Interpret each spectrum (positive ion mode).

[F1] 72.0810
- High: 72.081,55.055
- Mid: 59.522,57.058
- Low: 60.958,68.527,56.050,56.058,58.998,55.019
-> The ion is C4H10N+. May be an in-source fragment. Retention 83 s.
Assigned peaks: 55.055 C4H7+ loss of NH3; 56.050 C3H6N+ loss of CH4; 72.081 C4H10N+ precursor

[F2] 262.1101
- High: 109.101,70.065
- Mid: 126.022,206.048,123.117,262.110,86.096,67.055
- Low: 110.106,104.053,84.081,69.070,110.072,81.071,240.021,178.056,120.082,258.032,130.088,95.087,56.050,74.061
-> Ion formula probably C11H20NO4S+. Retention 91 s.
Assigned peaks: 67.055 C5H7+; 69.070 C5H9+; 70.065 C4H8N+; 81.071 C6H9+; 84.081 C5H10N+; 86.096 C5H12N+; 104.053 C4H10NS+; 109.101 C8H13+; 123.117 C9H15+; 126.022 C2H8NO3S+; 206.048 C7H12NO4S+ loss of C4H8; 262.110 C11H20NO4S+ precursor

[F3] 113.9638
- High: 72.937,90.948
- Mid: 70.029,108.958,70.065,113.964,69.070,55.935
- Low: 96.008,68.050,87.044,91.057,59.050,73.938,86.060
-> Likely iron adduct ion: FeC2H4NO+. Retention 92 s.

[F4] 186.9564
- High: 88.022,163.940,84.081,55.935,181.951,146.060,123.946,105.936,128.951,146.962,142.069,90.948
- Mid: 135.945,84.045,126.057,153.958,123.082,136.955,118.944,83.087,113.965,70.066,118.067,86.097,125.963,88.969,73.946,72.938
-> Likely iron adduct ion: FeC4H5NO4+. Retention 89 s.

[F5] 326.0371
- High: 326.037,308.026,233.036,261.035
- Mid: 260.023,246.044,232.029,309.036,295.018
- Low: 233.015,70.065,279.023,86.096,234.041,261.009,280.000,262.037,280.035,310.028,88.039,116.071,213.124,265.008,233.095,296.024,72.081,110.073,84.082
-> [M+H]+ of C11H11N5O3S2, probably Urothion, CSc1c(C(O)CO)sc2nc3nc(N)[nH]c(=O)c3nc12. Class: Pteridines and derivatives. Retention 97 s.
Ranked candidates for C11H11N5O3S2 [M+H]+: Urothion, CSc1c(C(O)CO)sc2nc3nc(N)[nH]c(=O)c3nc12, p=77%; not listed, p=23%
Assigned peaks: 70.065 C4H8N+; 88.039 C3H6NO2+; 232.029 C9H6N5OS+ loss of C2H6O2S; 233.015 C6H9N4O2S2+ loss of C5H3NO; 233.036 C9H7N5OS+•; 246.044 C10H8N5OS+ loss of CH4O2S; 260.023 C10H6N5O2S+ loss of CH6OS; 279.023 C10H9N5OS2+•; 295.018 C10H9N5O2S2+•; 308.026 C11H10N5O2S2+ loss of H2O; 309.036 C11H11N5O2S2+•; 326.037 C11H12N5O3S2+ precursor

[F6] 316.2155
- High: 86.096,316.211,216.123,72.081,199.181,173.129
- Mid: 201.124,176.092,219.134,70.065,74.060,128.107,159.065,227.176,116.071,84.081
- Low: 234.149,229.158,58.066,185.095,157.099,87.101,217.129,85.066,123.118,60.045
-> Small ions: 123.118 C9H15+, 116.071 C5H10NO2+, 86.096 C5H12N+, 85.066 C5H9O+, 84.081 C5H10N+, 74.060 C3H8NO+, 72.081 C4H10N+, 70.065 C4H8N+, 58.066 C3H8N+. Possible markers: 86.096 (leucine or isoleucine immonium), 70.065 (proline immonium). Retention 87 s.

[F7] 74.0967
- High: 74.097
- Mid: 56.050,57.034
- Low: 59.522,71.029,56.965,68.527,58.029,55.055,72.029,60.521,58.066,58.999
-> Ion formula probably C4H12N+. May be an in-source fragment. Retention 97 s.

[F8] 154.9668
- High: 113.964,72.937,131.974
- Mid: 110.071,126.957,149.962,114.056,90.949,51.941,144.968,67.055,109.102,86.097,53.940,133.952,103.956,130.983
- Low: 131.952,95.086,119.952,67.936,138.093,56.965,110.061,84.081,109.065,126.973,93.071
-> Reads as inorganic or metal-containing ion. Retention 83 s.

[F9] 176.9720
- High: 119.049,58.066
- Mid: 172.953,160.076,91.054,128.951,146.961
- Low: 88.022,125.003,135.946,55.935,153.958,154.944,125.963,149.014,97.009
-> Reads as inorganic or metal-containing ion. This scan alone may not settle the call. Retention 90 s.

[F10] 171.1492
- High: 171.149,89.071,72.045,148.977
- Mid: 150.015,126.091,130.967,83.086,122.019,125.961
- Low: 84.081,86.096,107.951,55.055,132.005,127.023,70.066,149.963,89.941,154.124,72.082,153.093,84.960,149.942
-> [M+H]+ of C9H18N2O; best candidate, uncertain: 3-Cyclohexyl-1,1-dimethylurea, CN(C)C(=O)NC1CCCCC1. Retention 94 s.
Ranked candidates for C9H18N2O [M+H]+: 3-Cyclohexyl-1,1-dimethylurea, CN(C)C(=O)NC1CCCCC1, p=61%; not listed, p=39%
Assigned peaks: 55.055 C4H7+; 70.066 C4H8N+; 72.045 C3H6NO+ loss of C6H13N; 72.082 C4H10N+ loss of C5H9NO; 83.086 C6H11+ loss of C3H8N2O; 84.081 C5H10N+ loss of C4H9NO; 86.096 C5H12N+ loss of C4H7NO; 89.071 C3H9N2O+ loss of C6H10; 126.091 C7H12NO+ loss of C2H7N; 171.149 C9H19N2O+ precursor

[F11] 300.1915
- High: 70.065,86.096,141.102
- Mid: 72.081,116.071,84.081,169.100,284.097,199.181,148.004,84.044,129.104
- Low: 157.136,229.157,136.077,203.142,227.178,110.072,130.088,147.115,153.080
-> Tentatively Ala-Pro-Ile, CCC(C)C(NC(=O)C1CCCN1C(=O)C(C)N)C(=O)O or a related isomer (C14H25N3O4, [M+H]+). Class: Carboxylic acids and derivatives. Retention 93 s.
Ranked candidates for C14H25N3O4 [M+H]+: Ala-Pro-Ile, CCC(C)C(NC(=O)C1CCCN1C(=O)C(C)N)C(=O)O, p=10%; Ala-Pro-Leu, CC(C)CC(NC(=O)C1CCCN1C(=O)C(C)N)C(=O)O, p=5%; not listed, p=85%
Assigned peaks: 70.065 C4H8N+; 72.081 C4H10N+; 84.044 C4H6NO+; 84.081 C5H10N+; 86.096 C5H12N+; 116.071 C5H10NO2+; 141.102 C7H13N2O+; 199.181 C11H23N2O+

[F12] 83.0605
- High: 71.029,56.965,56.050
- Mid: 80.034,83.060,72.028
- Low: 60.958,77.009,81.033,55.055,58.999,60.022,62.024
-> Ion formula probably C4H7N2+. The call may need more than this one scan. Much of the strong signal is not assigned to this ion. Retention 88 s.

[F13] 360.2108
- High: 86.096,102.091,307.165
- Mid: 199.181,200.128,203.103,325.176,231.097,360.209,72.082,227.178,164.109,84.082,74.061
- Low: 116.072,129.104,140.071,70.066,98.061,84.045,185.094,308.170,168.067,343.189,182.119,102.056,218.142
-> Tentatively Leu-Ile-Asp, CCC(C)C(NC(=O)C(N)CC(C)C)C(=O)NC(CC(=O)O)C(=O)O or a related isomer (C16H29N3O6, [M+H]+). Retention 82 s.
Assigned peaks: 70.066 C4H8N+; 72.082 C4H10N+; 74.061 C3H8NO+; 84.045 C4H6NO+; 84.082 C5H10N+; 86.096 C5H12N+; 98.061 C5H8NO+; 102.091 C5H12NO+; 116.072 C5H10NO2+; 140.071 C7H10NO2+; 199.181 C11H23N2O+; 200.128 C10H18NO3+; 203.103 C8H15N2O4+; 231.097 C9H15N2O5+; 307.165 C16H23N2O4+ loss of 2 H2O + NH3; 325.176 C16H25N2O5+ loss of H2O + NH3; 360.209 C16H30N3O6+ precursor

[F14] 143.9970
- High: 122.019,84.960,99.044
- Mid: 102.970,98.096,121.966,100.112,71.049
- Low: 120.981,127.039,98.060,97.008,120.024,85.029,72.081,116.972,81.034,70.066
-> Reads as inorganic or metal-containing ion. This scan alone may not settle the call. Retention 89 s.

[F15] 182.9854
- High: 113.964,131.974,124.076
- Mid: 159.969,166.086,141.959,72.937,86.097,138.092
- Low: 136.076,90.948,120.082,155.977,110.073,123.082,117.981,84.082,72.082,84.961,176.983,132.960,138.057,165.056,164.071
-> Reads as inorganic or metal-containing ion. Retention 98 s.

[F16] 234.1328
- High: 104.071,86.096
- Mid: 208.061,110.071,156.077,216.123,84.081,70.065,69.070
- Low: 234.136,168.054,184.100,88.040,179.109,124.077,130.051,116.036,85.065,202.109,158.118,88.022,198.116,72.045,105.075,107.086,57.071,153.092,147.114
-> [M+H]+ of C10H19NO5; best candidate, uncertain: Methyl pantothenate, COC(=O)CCNC(=O)C(O)C(C)(C)CO. Class: Carboxylic acids and derivatives. Retention 93 s.
Ranked candidates for C10H19NO5 [M+H]+: Methyl pantothenate, COC(=O)CCNC(=O)C(O)C(C)(C)CO, p=53%; CC(CC(=O)O)NC(=O)C(O)C(C)(C)CO, p=3%; not listed, p=44%
Assigned peaks: 69.070 C5H9+; 70.065 C4H8N+; 84.081 C5H10N+; 85.065 C5H9O+; 86.096 C5H12N+; 88.040 C3H6NO2+; 104.071 C4H10NO2+; 124.077 C7H10NO+; 158.118 C8H16NO2+ loss of C2H4O3; 216.123 C10H18NO4+ loss of H2O; 234.136 C10H20NO5+ precursor

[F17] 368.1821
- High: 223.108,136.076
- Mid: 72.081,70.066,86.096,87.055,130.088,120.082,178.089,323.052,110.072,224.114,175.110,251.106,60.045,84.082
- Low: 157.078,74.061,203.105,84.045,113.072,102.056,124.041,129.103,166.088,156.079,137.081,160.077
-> Tentatively Ser-Tyr-Val, CC(C)C(NC(=O)C(Cc1ccc(O)cc1)NC(=O)C(N)CO)C(=O)O or a related isomer (C17H25N3O6, [M+H]+). Retention 96 s.
Ranked candidates for C17H25N3O6 [M+H]+: Ser-Tyr-Val, CC(C)C(NC(=O)C(Cc1ccc(O)cc1)NC(=O)C(N)CO)C(=O)O, p=67%; Tyr-Ser-Val, CC(C)C(NC(=O)C(CO)NC(=O)C(N)Cc1ccc(O)cc1)C(=O)O, p=5%; not listed, p=28%
Assigned peaks: 60.045 C2H6NO+; 70.066 C4H8N+; 72.081 C4H10N+; 74.061 C3H8NO+; 84.045 C4H6NO+; 84.082 C5H10N+; 86.096 C5H12N+; 87.055 C3H7N2O+; 110.072 C5H8N3+; 113.072 C5H9N2O+; 136.076 C8H10NO+; 175.110 C10H13N3+•; 223.108 C11H15N2O3+; 224.114 C8H18NO6+; 251.106 C15H13N3O+•

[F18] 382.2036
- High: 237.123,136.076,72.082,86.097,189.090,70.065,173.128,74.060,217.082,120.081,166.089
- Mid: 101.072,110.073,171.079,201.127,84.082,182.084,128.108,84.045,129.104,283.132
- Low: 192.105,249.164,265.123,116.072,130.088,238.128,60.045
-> Small ions: 120.081 C8H10N+, 101.072 C4H9N2O+, 86.097 C5H12N+, 84.082 C5H10N+, 84.045 C4H6NO+, 74.060 C3H8NO+, 72.082 C4H10N+, 70.065 C4H8N+, 60.045 C2H6NO+. Possible markers: 120.081 (phenylalanine immonium), 86.097 (leucine or isoleucine immonium), 84.082 (lysine or pipecolate immonium). Retention 93 s.

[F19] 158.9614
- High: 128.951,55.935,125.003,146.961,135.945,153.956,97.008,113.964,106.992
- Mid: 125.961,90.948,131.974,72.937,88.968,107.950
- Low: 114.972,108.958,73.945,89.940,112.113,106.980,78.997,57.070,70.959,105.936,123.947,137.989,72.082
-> Reads as inorganic or metal-containing ion. Retention 90 s.

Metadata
Species: Mus musculus
MS platform: Q-Exactive
Preparation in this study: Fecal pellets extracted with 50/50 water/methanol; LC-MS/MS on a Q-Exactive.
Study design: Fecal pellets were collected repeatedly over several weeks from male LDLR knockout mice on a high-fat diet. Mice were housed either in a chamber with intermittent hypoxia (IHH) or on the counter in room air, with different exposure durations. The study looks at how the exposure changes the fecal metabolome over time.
This injection: dose: 6 weeks; medium: high-fat diet; setting: On counter; cage: 8; latitude and longitude as deposited: 32.84 N, 117.26 W; genotype: LDLR knockout; time: collection 5; treatment: room air control; extract: 50/50 water/methanol; material: feces
Study: Mouse Fecal Metabolites
